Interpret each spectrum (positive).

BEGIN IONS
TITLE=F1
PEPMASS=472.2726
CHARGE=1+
69.0932 46
80.9479 205
123.0439 290 C7H7O2+
126.0218 999 C2H8NO3S+
180.9779 46
199.9365 60
347.2582 83 C22H35O3+
413.2348 79 C22H37O5S+ loss of C2H5NO
431.2476 194
449.2587 113
467.2645 57
END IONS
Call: Tentative composition C24H42NO6S+. Retention time: 5.4 min.

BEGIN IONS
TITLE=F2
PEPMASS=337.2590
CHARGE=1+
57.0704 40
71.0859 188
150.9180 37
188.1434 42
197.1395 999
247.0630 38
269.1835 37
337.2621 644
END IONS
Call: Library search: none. Candidate ion formulas, none certain: C18H33N4O2+ 0.61. If right, neutral C18H32N4O2, [M+H]+. Under C18H33N4O2+: fragments: 197.1395 C9H17N4O+, 188.1434 C13H18N+, 71.0859 C5H11+, 57.0704 C4H9+. Retention time: 5.6 min.

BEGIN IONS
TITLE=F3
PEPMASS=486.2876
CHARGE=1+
114.1168 38
123.0440 243 C7H7O2+
126.0217 999 C2H8NO3S+
202.1850 45
356.3200 43
361.2740 197 C23H37O3+
END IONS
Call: Likely formula C25H43NO6S ([M+H]+, ion C25H44NO6S+). Retention time: 5.6 min.
Ranked candidates for C25H43NO6S [M+H]+: 0.08 O=C(CCCCCCCCCCCCCCCCc1ccc(O)c(O)c1)NCCS(=O)(=O)O (in silico); 0.04 O=C(CCCCCCCCCCCCCCCCc1cc(O)cc(O)c1)NCCS(=O)(=O)O (in silico); 0.88 something else

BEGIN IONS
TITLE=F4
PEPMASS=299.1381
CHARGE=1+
57.0703 59 C4H9+
71.0858 81 C5H11+
85.1007 33 C6H13+
137.9116 47
240.1256 78 C15H16N2O+•
271.1428 174 C16H19N2O2+ loss of CO
276.1036 46
299.1382 999 precursor
END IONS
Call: Tentative composition C17H19N2O3+. Retention time: 5.9 min.

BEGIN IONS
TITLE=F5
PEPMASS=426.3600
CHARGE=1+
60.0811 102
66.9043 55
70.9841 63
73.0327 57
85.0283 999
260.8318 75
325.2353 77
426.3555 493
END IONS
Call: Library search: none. Formula: undetermined. Small ions: 85.0283 C4H5O2+, 60.0811 C3H10N+. Retention time: 7.1 min.

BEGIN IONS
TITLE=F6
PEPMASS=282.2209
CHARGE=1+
111.0216 45
122.0970 40 C8H12N+
134.0963 178 C9H12N+
209.8007 52
282.2213 999 precursor
END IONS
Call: Likely formula C20H27N ([M+H]+, ion C20H28N+). Retention time: 8.1 min.

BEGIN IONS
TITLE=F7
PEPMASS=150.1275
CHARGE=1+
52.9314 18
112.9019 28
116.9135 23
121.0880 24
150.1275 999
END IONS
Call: Composition C10H16N+; not identified further. Retention time: 10.8 min.

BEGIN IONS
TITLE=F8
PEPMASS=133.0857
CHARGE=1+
74.0991 53
89.0018 525
89.0595 999 C4H9O2+ loss of C2H4O
92.9921 57
98.0070 284
98.8749 64
END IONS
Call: Likely Paraldehyde, CC1OC(C)OC(C)O1 (C6H12O3, [M+H]+). Retention time: 11.7 min.
Ranked candidates for C6H12O3 [M+H]+: 0.71 Paraldehyde, CC1OC(C)OC(C)O1; 0.08 9-Crown-3, C1COCCOCCO1; 0.21 something else

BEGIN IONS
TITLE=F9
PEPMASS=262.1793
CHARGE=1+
57.0703 47 C4H9+
58.0655 198 C3H8N+
75.9635 37
79.0223 32
90.9766 52
156.1627 37
181.9629 39
189.0900 70 C12H13O2+ loss of C4H11N
262.1797 999 precursor
END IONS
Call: Likely formula C16H23NO2 ([M+H]+, ion C16H24NO2+). A better scan would help confirm this. Retention time: 11.9 min.
Ranked candidates for C16H25NO3 [M+H-H2O]+: 0.13 Axomadol, COc1cccc(C2(O)CC(O)CCC2CN(C)C)c1; 0.87 something else

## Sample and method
Organism or sample type: Rattus norvegicus
Acquired on: Q Exactive
Material: cecum
Setting: site NY
Method: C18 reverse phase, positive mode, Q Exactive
Extract: 50% MeOH
Project: CMI - SEED - Cecum Metabolomics
Repository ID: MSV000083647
